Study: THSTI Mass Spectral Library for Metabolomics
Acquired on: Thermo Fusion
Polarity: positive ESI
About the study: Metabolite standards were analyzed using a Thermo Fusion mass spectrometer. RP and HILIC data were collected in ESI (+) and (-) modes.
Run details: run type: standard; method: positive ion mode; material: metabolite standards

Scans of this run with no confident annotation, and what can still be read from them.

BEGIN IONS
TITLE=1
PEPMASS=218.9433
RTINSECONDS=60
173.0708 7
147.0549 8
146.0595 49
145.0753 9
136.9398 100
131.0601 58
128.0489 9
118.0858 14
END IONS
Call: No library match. No confident formula.

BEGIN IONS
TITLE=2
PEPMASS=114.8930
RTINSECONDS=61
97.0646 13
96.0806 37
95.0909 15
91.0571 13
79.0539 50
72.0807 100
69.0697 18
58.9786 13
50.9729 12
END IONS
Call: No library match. No confident formula.

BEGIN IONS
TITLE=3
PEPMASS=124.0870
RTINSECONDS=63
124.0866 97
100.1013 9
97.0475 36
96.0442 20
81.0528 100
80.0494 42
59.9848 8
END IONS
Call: C6H10N3+; most likely C6H9N3 as [M+H]+. No structure assigned.

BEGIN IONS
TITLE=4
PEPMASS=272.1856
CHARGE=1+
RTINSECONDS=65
272.1847 100 C14H26NO4+ (precursor)
140.1428 12 C9H18N+
139.9144 4
133.0009 5
123.1166 36 C9H15+
115.0386 6 C5H7O3+
112.8955 8
84.0806 10 C5H10N+
81.0698 22 C6H9+
END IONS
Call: Tentatively COC(=O)CCC(=O)OC1CC(C)(C)NC(C)(C)C1 or a related isomer (C14H25NO4, [M+H]+). (p = 0.51).
Structure candidates for C14H25NO4 [M+H]+, most likely first: COC(=O)CCC(=O)OC1CC(C)(C)NC(C)(C)C1, p=0.38; CC1(C)CC(OC(=O)CCCC(=O)O)CC(C)(C)N1, p=0.37; other, p=0.25

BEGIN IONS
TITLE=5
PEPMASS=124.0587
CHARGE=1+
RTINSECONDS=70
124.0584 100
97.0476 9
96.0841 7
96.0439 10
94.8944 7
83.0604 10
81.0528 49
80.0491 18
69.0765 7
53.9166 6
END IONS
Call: Composition C6H7N2O+; not identified further. What was isolated is the M+1 isotope of that ion.

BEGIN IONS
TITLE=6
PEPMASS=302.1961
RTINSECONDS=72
302.1954 48 C15H28NO5+ (precursor)
202.1073 5 C9H16NO4+
128.1068 6 C7H14NO+
123.1165 26 C9H15+
112.8954 12
102.0912 100 C5H12NO+
84.0806 12 C5H10N+
81.0697 13 C6H9+
END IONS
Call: Tentatively CC1(C)CC(OC(=O)CCC(=O)O)CC(C)(C)N1CCO (C15H27NO5, [M+H]+). (p = 0.62).
Structure candidates for C15H27NO5 [M+H]+, most likely first: CC1(C)CC(OC(=O)CCC(=O)O)CC(C)(C)N1CCO, p=0.62; CC1(C)CC(O)CC(C)(C)N1CCOC(=O)CCC(=O)O, p=0.05; CCON1C(C)(C)CC(OC(=O)CCC(=O)O)CC1(C)C, p=0.04; CC(O)N1C(C)(C)CC(OC(=O)CCC(=O)O)CC1(C)C, p=0.03; other, p=0.26

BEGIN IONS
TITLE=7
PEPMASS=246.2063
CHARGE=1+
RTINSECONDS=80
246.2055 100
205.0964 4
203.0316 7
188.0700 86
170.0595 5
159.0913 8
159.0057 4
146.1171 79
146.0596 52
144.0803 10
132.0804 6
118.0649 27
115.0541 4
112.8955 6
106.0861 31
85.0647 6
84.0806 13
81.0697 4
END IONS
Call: Composition C13H28NO3+; not identified further. A better scan would help confirm this.

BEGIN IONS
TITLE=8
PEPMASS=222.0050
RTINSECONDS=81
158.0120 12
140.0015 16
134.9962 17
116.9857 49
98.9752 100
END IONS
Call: Probably not a sample metabolite as such: calcium adduct ion, CaC6H9NO4Na+. (p = 0.94)

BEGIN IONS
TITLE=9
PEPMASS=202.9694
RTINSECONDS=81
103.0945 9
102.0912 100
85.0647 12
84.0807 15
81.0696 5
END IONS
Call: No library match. No confident formula.

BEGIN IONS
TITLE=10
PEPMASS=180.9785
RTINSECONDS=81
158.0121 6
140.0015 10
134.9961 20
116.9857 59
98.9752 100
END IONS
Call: Likely inorganic or metal-containing ion. (p = 0.80)

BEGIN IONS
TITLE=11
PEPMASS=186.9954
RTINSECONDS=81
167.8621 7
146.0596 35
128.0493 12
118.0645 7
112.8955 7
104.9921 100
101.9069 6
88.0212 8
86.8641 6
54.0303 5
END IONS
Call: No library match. No confident formula.

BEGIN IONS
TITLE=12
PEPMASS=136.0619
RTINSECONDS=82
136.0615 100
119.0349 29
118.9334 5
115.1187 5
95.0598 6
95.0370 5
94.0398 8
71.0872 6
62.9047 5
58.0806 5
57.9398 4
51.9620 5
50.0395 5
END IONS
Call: Composition C5H6N5+; not identified further.

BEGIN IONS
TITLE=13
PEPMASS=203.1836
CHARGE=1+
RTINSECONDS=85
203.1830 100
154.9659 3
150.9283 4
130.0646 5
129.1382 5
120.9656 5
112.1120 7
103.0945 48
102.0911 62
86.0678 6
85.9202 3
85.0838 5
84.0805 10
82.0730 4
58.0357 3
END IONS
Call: Likely 4-Hydroxy-1-(2-hydroxyethyl)-2,2,6,6-tetramethylpiperidine, CC1(C)CC(O)CC(C)(C)N1CCO (C11H23NO2, [M+H]+). Likely class: Piperidines. What was isolated is the M+1 isotope of that ion. (p = 0.73)

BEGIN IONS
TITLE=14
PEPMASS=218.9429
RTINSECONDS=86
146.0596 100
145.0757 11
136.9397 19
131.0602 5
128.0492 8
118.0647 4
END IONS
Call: Probably not a sample metabolite as such: salt cluster ion, C4H6O4NaK2+. A better scan would help confirm this. (p = 0.94)

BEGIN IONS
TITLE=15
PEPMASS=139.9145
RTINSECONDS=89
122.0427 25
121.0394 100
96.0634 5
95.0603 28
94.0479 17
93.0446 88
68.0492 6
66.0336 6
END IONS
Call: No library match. No confident formula.

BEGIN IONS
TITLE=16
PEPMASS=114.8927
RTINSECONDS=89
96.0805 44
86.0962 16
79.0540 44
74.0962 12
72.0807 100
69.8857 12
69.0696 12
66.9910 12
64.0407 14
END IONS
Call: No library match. No confident formula.
